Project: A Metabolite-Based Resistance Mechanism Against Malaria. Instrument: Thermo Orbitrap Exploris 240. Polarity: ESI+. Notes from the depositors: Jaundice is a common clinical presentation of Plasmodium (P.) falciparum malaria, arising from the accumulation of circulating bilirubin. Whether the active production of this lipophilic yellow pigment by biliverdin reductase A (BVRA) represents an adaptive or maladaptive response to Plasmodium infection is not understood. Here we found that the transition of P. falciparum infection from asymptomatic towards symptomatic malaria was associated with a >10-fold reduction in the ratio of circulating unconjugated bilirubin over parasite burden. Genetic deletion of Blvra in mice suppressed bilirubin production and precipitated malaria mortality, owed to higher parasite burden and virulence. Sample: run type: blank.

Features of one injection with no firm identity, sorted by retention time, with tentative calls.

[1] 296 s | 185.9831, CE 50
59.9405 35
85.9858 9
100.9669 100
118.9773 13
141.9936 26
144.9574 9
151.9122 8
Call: Reads as inorganic or metal-containing ion. Estimated probability 0.80.

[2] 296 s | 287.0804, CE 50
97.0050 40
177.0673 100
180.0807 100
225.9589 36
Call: C9H21O6P2+; most likely C9H20O6P2 as [M+H]+. No structure assigned. A better scan would help confirm this. Estimated probability 0.77.
Peak formulas, by exact mass: 97.0050 CH6O3P+ loss of C8H15O3P | 177.0673 C7H14O3P+ loss of C2H7O3P
Candidates for C9H20O6P2 [M+H]+, with the chance of each: 38% CCC1(COP(C)(=O)OC)COP(C)(=O)OC1 | 62% something else

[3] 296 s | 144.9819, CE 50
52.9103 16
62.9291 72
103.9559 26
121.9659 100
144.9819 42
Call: Reads as inorganic or metal-containing ion. Estimated probability 0.65. The spectrum may be mixed.

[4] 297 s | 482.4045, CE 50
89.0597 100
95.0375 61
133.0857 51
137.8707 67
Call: Best ion formula, uncertain: C25H56NO7+. A better scan would help confirm this. Estimated probability 0.87.

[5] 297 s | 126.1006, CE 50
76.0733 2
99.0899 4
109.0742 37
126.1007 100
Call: Precursor loses NH3 to 109.0742, HCN to 99.0899. No formula scored well. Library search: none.

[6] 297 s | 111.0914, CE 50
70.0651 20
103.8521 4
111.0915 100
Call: Ion formula C6H11N2+; adduct and structure open. A better scan would help confirm this. Estimated probability 0.98.
Peak formulas, by exact mass: 70.0651 C4H8N+ loss of C2H3N | 111.0915 C6H11N2+ precursor

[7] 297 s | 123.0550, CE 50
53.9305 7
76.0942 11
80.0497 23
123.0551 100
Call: C6H7N2O+; most likely C6H6N2O as [M+H]+. No structure assigned. Estimated probability 0.73.
Peak formulas, by exact mass: 80.0497 C5H6N+ loss of HNCO | 123.0551 C6H7N2O+ precursor
Candidates for C6H6N2O [M+H]+, with the chance of each: 32% Nicotinamide, NC(=O)c1cccnc1 | 10% Isonicotinamide, NC(=O)c1ccncc1 | 6% 4H-pyrrolo[1,2-e][1,2,5]oxadiazine, C1=NOc2cccn2C1 | 52% something else

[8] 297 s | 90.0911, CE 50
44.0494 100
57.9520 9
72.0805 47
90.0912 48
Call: C4H12NO+; most likely C4H11NO as [M+H]+. No structure assigned. Estimated probability 0.73. The spectrum may be mixed.
Peak formulas, by exact mass: 44.0494 C2H6N+ loss of C2H6O | 72.0805 C4H10N+ loss of H2O | 90.0912 C4H12NO+ precursor
Candidates for C4H11NO [M+H]+, with the chance of each: 30% Dimethylethanolamine, CN(C)CCO | 4% 2-(ethylamino)ethanol, CCNCCO | 66% something else

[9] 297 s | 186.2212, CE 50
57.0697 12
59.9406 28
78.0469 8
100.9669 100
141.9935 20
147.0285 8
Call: Best ion formula, uncertain: C12H28N+. Much of the strong signal is not assigned to this ion. The spectrum may be mixed.

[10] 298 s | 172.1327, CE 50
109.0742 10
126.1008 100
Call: Ion formula C9H18NO2+; adduct and structure open. A better scan would help confirm this. Much of the strong signal is not assigned to this ion. The spectrum may be mixed.

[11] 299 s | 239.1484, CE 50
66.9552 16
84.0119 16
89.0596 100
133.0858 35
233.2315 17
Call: C10H23O6+; most likely C10H22O6 as [M+H]+. No structure assigned. Estimated probability 0.88.
Peak formulas, by exact mass: 89.0596 C4H9O2+ loss of C6H14O4 | 133.0858 C6H13O3+ loss of C4H10O3
Candidates for C10H22O6 [M+H]+, with the chance of each: 37% pentaethylene glycol, OCCOCCOCCOCCOCCO | 63% something else

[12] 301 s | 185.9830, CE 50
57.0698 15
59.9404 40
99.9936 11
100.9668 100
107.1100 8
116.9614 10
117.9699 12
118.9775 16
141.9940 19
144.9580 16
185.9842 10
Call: Reads as inorganic or metal-containing ion. Estimated probability 0.80.

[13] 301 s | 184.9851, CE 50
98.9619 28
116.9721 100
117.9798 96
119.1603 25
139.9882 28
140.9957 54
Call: Reads as inorganic or metal-containing ion. Estimated probability 0.80.

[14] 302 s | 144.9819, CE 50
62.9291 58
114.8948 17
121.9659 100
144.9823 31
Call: Reads as inorganic or metal-containing ion. A better scan would help confirm this. Estimated probability 0.78.

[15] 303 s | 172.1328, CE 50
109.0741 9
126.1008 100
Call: Ion formula C9H18NO2+; adduct and structure open. A better scan would help confirm this. Much of the strong signal is not assigned to this ion. The spectrum may be mixed.

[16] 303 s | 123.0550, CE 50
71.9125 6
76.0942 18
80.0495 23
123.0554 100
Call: C6H7N2O+; most likely C6H6N2O as [M+H]+. No structure assigned.

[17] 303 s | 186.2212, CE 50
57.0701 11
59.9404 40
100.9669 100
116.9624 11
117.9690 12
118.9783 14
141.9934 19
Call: Best ion formula, uncertain: C12H28N+. A better scan would help confirm this. Much of the strong signal is not assigned to this ion. The spectrum may be mixed.

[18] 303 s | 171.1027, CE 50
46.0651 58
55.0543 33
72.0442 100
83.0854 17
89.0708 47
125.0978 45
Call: Precursor loses CH2O2 to 125.0978. No formula scored well. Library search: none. The spectrum may be mixed.

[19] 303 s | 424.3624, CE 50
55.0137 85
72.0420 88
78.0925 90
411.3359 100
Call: Best ion formula, uncertain: C22H50NO6+. A better scan would help confirm this. Much of the strong signal is not assigned to this ion.

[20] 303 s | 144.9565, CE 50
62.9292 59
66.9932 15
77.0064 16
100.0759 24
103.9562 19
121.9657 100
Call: Reads as inorganic or metal-containing ion. Estimated probability 0.80. The spectrum may be mixed.

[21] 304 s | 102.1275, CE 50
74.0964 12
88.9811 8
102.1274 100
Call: Likely Triethylamine, CCN(CC)CC (C6H15N, [M+H]+). Likely class: Organonitrogen compounds. A better scan would help confirm this. Estimated probability 0.72.
Peak formulas, by exact mass: 74.0964 C4H12N+ loss of C2H4 | 102.1274 C6H16N+ precursor
Candidates for C6H15N [M+H]+, with the chance of each: 72% Triethylamine, CCN(CC)CC | 28% something else

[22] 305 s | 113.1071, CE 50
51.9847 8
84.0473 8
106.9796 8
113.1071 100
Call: Ion formula C6H13N2+; adduct and structure open. A better scan would help confirm this.

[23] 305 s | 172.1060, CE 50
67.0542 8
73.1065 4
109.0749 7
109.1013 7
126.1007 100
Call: Precursor loses CH2O2 to 126.1007. No formula scored well. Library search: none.

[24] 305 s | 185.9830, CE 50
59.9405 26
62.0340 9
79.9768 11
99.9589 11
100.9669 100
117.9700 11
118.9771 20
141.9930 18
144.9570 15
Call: Reads as inorganic or metal-containing ion. Estimated probability 0.80.

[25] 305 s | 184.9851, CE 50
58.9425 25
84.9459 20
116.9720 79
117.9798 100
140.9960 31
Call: Reads as inorganic or metal-containing ion. Estimated probability 0.65.
